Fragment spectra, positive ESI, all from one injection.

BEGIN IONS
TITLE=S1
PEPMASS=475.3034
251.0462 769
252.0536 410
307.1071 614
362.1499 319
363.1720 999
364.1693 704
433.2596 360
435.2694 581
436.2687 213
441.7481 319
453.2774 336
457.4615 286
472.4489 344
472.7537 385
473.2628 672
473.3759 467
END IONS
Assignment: Ion formula C28H44O4P+; adduct and structure open. A better scan would help confirm this. It comes off at 4.6 min.

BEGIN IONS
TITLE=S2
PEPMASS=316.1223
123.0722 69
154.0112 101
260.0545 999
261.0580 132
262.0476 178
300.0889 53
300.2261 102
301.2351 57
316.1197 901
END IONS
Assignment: Ion formula probably C17H19ClN3O+. A better scan would help confirm this. It comes off at 4.8 min.

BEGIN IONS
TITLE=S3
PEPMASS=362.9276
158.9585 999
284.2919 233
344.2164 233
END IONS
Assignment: Likely inorganic or metal-containing ion. A better scan would help confirm this. Confidence 0.73. It comes off at 5.7 min.

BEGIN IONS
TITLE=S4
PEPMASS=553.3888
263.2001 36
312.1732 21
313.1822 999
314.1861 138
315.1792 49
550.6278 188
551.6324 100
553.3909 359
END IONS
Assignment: Ion formula probably C30H58NaO5S+. Confidence 0.71. It comes off at 5.7 min.
Chance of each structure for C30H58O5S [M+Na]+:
  Didodecyl 3,3'-sulphinylbispropionate, CCCCCCCCCCCCOC(=O)CC[S+]([O-])CCC(=O)OCCCCCCCCCCCC, p=37%
  something else, p=63%

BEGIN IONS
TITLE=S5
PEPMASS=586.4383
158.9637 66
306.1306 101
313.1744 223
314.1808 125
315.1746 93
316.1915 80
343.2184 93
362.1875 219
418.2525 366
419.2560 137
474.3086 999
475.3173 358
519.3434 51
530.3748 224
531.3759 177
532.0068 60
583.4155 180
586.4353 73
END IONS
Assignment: Ion C36H61NO3P+, likely [M+H]+ of C36H60NO3P; structure open. Likely class: Benzene and substituted derivatives. Confidence 0.79. It comes off at 6.4 min.
Annotated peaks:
  362.1875: C20H29NO3P+
  418.2525: C24H37NO3P+
  474.3086: C28H45NO3P+
  530.3748: C32H53NO3P+ loss of C4H8
  586.4353: C36H61NO3P+ (precursor)
Chance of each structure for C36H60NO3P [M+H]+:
  CCCCN(CCCC)P(=O)(Oc1ccc(C(C)(C)C)cc1C(C)(C)C)Oc1ccc(C(C)(C)C)cc1C(C)(C)C (in silico), p=11%
  CC(C)(C)c1cc(C(C)(C)C)c(OP(N)(=O)Oc2c(C(C)(C)C)cc(C(C)(C)C)cc2C(C)(C)C)c(C(C)(C)C)c1 (in silico), p=3%
  something else, p=86%

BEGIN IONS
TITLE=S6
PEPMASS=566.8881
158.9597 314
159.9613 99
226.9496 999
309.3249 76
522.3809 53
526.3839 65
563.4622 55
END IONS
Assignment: Reads as salt cluster ion (C8O8F12Na5+). Confidence 0.86. It comes off at 6.5 min.

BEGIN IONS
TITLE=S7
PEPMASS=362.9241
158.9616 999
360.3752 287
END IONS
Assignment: Likely inorganic or metal-containing ion. A better scan would help confirm this. Confidence 0.68. It comes off at 6.9 min.

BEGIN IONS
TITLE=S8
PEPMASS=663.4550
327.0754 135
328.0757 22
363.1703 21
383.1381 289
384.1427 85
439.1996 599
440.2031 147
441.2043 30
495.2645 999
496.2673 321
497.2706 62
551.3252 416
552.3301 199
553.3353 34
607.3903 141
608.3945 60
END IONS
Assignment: [M+H]+ of C42H63O4P, probably Tris(2,4-di-tert-butylphenyl)phosphate, CC(C)(C)c1ccc(OP(=O)(Oc2ccc(C(C)(C)C)cc2C(C)(C)C)Oc2ccc(C(C)(C)C)cc2C(C)(C)C)c(C(C)(C)C)c1. Confidence 0.84. It comes off at 7.2 min.
Annotated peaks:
  327.0754: C18H16O4P+
  383.1381: C22H24O4P+
  439.1996: C26H32O4P+
  495.2645: C30H40O4P+
  551.3252: C34H48O4P+
  607.3903: C38H56O4P+ loss of C4H8
Chance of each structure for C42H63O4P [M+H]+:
  Tris(2,4-di-tert-butylphenyl)phosphate, CC(C)(C)c1ccc(OP(=O)(Oc2ccc(C(C)(C)C)cc2C(C)(C)C)Oc2ccc(C(C)(C)C)cc2C(C)(C)C)c(C(C)(C)C)c1, p=84%
  something else, p=16%

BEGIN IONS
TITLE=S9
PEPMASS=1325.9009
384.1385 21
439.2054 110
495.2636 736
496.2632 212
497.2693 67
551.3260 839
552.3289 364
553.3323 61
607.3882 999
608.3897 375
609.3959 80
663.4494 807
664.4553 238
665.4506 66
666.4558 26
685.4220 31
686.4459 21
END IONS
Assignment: Ion formula C84H127O8P2+; adduct and structure open. Another ion of the same compound would help confirm this. Much of the strong signal is not assigned to this ion. It comes off at 7.2 min.

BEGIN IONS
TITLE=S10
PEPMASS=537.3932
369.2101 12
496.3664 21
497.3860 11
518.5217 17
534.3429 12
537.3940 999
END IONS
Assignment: Ion formula probably C33H55ClN2Na+. Confidence 0.51. It comes off at 7.3 min.
Annotated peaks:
  369.2101: C21H31ClN2Na+
  537.3940: C33H55ClN2Na+ (precursor)

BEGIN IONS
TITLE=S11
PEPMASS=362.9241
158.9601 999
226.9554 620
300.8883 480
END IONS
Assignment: Likely inorganic or metal-containing ion. Confidence 0.80. It comes off at 7.4 min.

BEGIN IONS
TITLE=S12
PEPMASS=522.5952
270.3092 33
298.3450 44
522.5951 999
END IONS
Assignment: Ion formula probably C36H76N+. Likely class: Organonitrogen compounds. Confidence 0.59. It comes off at 7.8 min.
Annotated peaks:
  298.3450: C20H44N+
  522.5951: C36H76N+ (precursor)
Chance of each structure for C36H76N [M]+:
  hexadecyl-dimethyl-octadecylazanium, CCCCCCCCCCCCCCCCCC[N+](C)(C)CCCCCCCCCCCCCCCC, p=19%
  something else, p=81%

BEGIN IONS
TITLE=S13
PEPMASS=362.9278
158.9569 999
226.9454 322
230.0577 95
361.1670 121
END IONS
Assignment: Likely inorganic or metal-containing ion. A better scan would help confirm this. Confidence 0.70. It comes off at 8.6 min.

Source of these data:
Species named by the depositors: Multiple
Mass spectrometer: micrOTOF-Q II
Preparation in this study: Ethyl acetate extracts of isolate cultures; LC-MS on micrOTOF-Q II.
Strain: isolate 205
Extract: ethyl acetate
MassIVE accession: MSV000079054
